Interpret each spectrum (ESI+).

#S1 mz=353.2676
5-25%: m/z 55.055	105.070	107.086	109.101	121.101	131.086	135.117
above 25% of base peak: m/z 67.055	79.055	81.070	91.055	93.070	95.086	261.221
A weak lead: MG 18:3, C21H36O4, [M+H]+. Estimated probability 0.57. It comes off at 13.5 min.
Peak formulas, by exact mass: 55.055 = C4H7+; 67.055 = C5H7+; 79.055 = C6H7+; 81.070 = C6H9+; 91.055 = C7H7+; 93.070 = C7H9+; 95.086 = C7H11+; 105.070 = C8H9+; 107.086 = C8H11+; 109.101 = C8H13+; 121.101 = C9H13+; 131.086 = C10H11+; 135.117 = C10H15+; 261.221 = C18H29O+ (loss of C3H8O3)

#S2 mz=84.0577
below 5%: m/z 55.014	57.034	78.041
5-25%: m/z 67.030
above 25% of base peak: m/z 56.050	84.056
Ion C3H6N3+, likely [M+H]+ of C3H5N3; structure open. It comes off at 13.5 min.

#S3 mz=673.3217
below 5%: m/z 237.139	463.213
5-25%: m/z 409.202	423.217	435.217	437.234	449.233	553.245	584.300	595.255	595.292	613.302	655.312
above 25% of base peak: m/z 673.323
Tentative composition C37H45N4O8+. Estimated probability 0.59. It comes off at 13.5 min.
Peak formulas, by exact mass: 237.139 = C16H17N2+; 423.217 = C26H31O5+; 435.217 = C27H31O5+; 553.245 = C32H33N4O5+ (loss of C5H12O3); 584.300 = C31H42N3O8+ (loss of C6H3N); 595.255 = C34H35N4O6+ (loss of C3H10O2); 595.292 = C35H39N4O5+ (loss of C2H6O3); 613.302 = C35H41N4O6+ (loss of C2H4O2); 655.312 = C37H43N4O7+ (loss of H2O); 673.323 = precursor

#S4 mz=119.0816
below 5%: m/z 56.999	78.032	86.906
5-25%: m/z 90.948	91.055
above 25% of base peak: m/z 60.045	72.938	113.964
Tentative composition C4H11N2O2+. Estimated probability 0.60. It comes off at 13.6 min.
Peak formulas, by exact mass: 60.045 = C2H6NO+ (loss of C2H5NO)

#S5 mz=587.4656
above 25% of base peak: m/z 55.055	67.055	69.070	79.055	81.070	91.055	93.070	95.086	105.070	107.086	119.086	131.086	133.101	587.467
Tentative composition C37H63O5+. It comes off at 13.6 min.
Peak formulas, by exact mass: 55.055 = C4H7+; 67.055 = C5H7+; 69.070 = C5H9+; 79.055 = C6H7+; 81.070 = C6H9+; 91.055 = C7H7+; 93.070 = C7H9+; 95.086 = C7H11+; 105.070 = C8H9+; 107.086 = C8H11+; 119.086 = C9H11+; 131.086 = C10H11+; 133.101 = C10H13+; 587.467 = precursor

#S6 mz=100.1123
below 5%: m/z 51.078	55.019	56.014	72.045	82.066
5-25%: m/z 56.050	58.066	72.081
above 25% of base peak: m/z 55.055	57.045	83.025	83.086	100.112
Tentative composition C6H14N+. Estimated probability 0.88. It comes off at 13.6 min.
Peak formulas, by exact mass: 55.055 = C4H7+ (loss of C2H7N); 56.050 = C3H6N+ (loss of C3H8); 58.066 = C3H8N+ (loss of C3H6); 72.081 = C4H10N+ (loss of C2H4); 83.086 = C6H11+ (loss of NH3); 100.112 = precursor

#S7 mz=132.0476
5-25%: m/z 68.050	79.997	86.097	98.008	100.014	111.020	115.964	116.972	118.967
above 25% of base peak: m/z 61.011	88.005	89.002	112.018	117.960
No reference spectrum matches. No formula scored well. Fragments with one fitting formula: 68.050 C4H6N+. It comes off at 13.7 min.

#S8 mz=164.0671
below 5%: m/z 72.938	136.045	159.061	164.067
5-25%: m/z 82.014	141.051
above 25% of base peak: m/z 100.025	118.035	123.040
Probably not a sample metabolite as such: magnesium adduct ion, MgC6H10N3O+. Estimated probability 0.56. It comes off at 13.7 min.

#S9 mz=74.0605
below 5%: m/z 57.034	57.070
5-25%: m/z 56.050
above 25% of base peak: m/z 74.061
Tentative composition C3H8NO+. Estimated probability 0.89. It comes off at 13.7 min.
Possible structures for C3H7NO [M+H]+ (probability): 2-aminoprop-2-en-1-ol, C=C(N)CO (15%); N-Methylacetamide, CNC(C)=O (11%); Propanamide, CCC(N)=O (9%); 3-aminoprop-2-en-1-ol, NC=CCO (8%); Aminoacetone, CC(=O)CN (7%); something else (50%)
Peak formulas, by exact mass: 56.050 = C3H6N+ (loss of H2O); 57.034 = C3H5O+ (loss of NH3); 74.061 = precursor

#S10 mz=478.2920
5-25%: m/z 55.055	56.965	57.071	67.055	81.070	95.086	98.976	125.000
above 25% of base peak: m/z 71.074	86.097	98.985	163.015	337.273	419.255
Tentative composition C23H45NO7P+. Estimated probability 0.77. It comes off at 13.7 min.
Peak formulas, by exact mass: 55.055 = C4H7+; 57.071 = C4H9+; 67.055 = C5H7+; 81.070 = C6H9+; 86.097 = C5H12N+; 95.086 = C7H11+; 98.985 = H4O4P+; 125.000 = C2H6O4P+; 163.015 = C5H8O4P+; 419.255 = C21H40O6P+ (loss of C2H5NO)

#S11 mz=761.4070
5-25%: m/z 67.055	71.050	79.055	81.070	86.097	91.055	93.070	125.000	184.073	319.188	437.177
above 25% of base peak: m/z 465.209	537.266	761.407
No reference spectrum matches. No formula scored well. Fragments with one fitting formula: 93.070 C7H9+, 91.055 C7H7+, 86.097 C5H12N+, 81.070 C6H9+, 79.055 C6H7+, 71.050 C4H7O+, 67.055 C5H7+. It comes off at 13.8 min.

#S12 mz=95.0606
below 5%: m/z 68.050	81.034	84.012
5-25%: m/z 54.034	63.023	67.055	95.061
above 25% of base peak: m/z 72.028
Tentative composition C5H7N2+. The call may need more than this one scan. Some main peaks are unassigned, so the spectrum may be mixed. It comes off at 13.8 min.

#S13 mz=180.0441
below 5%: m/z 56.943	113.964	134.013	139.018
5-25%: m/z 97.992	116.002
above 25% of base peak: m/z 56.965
Probably not a sample metabolite as such: calcium adduct ion, CaC6H10N3O+. Estimated probability 0.90. It comes off at 13.8 min.

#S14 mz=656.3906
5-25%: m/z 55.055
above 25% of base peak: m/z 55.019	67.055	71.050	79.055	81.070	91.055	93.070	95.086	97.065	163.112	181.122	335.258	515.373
Tentative composition C34H59NO9P+. It comes off at 13.8 min.
Peak formulas, by exact mass: 55.019 = C3H3O+; 55.055 = C4H7+; 67.055 = C5H7+; 71.050 = C4H7O+; 79.055 = C6H7+; 81.070 = C6H9+; 91.055 = C7H7+; 93.070 = C7H9+; 95.086 = C7H11+; 97.065 = C6H9O+; 163.112 = C11H15O+; 181.122 = C11H17O2+; 335.258 = C21H35O3+

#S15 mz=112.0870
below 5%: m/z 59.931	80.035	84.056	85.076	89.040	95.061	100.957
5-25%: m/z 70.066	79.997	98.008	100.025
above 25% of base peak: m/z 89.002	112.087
Ion formula C5H10N3+; adduct and structure open. This scan alone may not settle the call. Some main peaks are unassigned, so the spectrum may be mixed. It comes off at 13.8 min.

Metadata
Organism or sample type: Arabidopsis thaliana
MS platform: Q Exactive
Preparation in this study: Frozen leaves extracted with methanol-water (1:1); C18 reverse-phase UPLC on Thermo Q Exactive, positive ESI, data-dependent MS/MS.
Treatment: wounding
Method: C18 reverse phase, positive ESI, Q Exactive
Setting: ambient light
Time: 0 h after wounding
Genotype: sulfotransferase 2a mutant
Material: leaves
Extract: methanol-water (1:1)
Project: Athaliana WT mutant 0-6h positive mode
